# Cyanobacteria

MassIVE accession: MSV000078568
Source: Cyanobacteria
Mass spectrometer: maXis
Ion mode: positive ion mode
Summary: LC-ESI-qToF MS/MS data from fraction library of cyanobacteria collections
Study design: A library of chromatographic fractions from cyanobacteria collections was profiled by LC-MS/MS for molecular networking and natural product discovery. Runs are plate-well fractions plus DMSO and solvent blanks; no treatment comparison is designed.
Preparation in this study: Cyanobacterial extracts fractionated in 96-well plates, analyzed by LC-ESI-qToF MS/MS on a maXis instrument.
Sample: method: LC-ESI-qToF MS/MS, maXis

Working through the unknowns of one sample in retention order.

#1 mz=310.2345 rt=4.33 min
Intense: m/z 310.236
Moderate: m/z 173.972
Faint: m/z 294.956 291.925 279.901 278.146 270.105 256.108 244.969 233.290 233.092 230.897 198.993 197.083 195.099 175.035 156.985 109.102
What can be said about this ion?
Composition C16H33NNaO3+; not identified further. Another ion of the same compound would help confirm this.

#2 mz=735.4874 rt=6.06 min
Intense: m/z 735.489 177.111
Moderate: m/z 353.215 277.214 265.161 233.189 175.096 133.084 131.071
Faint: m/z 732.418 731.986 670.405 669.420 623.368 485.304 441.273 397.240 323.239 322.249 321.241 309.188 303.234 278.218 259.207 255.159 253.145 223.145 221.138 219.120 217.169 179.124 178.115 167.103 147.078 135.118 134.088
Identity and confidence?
Tentative composition C38H71O13+. Estimated probability 0.54.
Possible structures for C38H70O13 [M+H]+ (probability): CCCCCCCCc1ccc(OCCOCCOCCOCCOCCOCCOCCOCCOCCOCCOCCOCCO)cc1, p=29% | CC(C)(C)CC(C)(C)c1ccc(OCCOCCOCCOCCOCCOCCOCCOCCOCCOCCOCCOCCO)cc1, p=6% | none of these, p=65%
Fragment ions: 131.071 C6H11O3+ | 133.084 C6H13O3+ | 135.118 C10H15+ | 175.096 C8H15O4+ | 177.111 C8H17O4+ | 221.138 C10H21O5+ | 223.145 C17H19+ | 233.189 C16H25O+ | 253.145 C14H21O4+ | 255.159 C14H23O4+ | 259.207 C18H27O+ | 265.161 C19H21O+ | 277.214 C18H29O2+ | 303.234 C20H31O2+ | 321.241 C20H33O3+ | 441.273 C20H41O10+ | 623.368 C30H55O13+ | 669.420 C36H61O11+ (C2H10O2 lost) | 735.489 precursor

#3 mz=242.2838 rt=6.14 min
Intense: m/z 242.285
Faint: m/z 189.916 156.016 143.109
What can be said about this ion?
Tentative composition C16H36N+.

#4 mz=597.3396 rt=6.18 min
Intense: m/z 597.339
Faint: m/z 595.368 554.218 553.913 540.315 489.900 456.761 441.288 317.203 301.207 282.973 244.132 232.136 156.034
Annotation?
Tentative composition C30H54KO9+. Another ion of the same compound would help confirm this.

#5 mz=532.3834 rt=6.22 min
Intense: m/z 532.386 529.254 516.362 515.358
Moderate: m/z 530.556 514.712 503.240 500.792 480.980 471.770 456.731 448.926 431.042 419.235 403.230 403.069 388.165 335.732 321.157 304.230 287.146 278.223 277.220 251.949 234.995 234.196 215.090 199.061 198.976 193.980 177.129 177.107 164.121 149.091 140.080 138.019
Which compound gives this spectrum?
Tentative composition C28H54NO8+. A better scan would help confirm this.

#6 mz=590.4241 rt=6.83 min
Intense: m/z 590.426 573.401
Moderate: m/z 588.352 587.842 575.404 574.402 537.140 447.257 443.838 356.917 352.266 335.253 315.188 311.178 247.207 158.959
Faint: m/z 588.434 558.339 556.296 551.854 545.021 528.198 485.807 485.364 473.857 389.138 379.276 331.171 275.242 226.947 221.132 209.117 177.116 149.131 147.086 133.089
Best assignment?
Tentative composition C31H60NO9+. Estimated probability 0.64.
Fragment ions: 149.131 C11H17+ | 209.117 C12H17O3+ | 221.132 C17H17+ | 247.207 C17H27O+ | 311.178 C24H23+ | 331.171 C16H27O7+ | 352.266 C17H38NO6+ | 447.257 C22H39O9+ | 573.401 C31H57O9+ (NH3 lost) | 590.426 precursor

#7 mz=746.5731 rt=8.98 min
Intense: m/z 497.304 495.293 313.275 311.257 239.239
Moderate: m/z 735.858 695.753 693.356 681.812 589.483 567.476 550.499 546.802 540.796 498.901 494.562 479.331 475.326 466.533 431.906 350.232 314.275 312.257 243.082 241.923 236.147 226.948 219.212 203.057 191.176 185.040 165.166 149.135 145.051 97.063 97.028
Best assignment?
Tentative composition C41H81NO8P+. Estimated probability 0.57.
Fragment ions: 97.028 C5H5O2+ | 97.063 C6H9O+ | 145.051 C6H9O4+ | 219.212 C16H27+ | 236.147 C10H22NO5+ | 239.239 C16H31O+ | 311.257 C19H35O3+ | 313.275 C19H37O3+ | 350.232 C20H32NO4+ | 466.533 C32H68N+ | 494.562 C34H72N+

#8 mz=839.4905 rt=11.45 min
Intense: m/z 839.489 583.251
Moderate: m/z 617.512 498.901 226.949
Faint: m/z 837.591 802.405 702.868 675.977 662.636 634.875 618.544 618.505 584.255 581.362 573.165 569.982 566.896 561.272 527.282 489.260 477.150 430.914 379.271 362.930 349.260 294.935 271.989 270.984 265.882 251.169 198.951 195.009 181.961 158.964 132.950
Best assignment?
Tentative composition C46H72NaO12+.
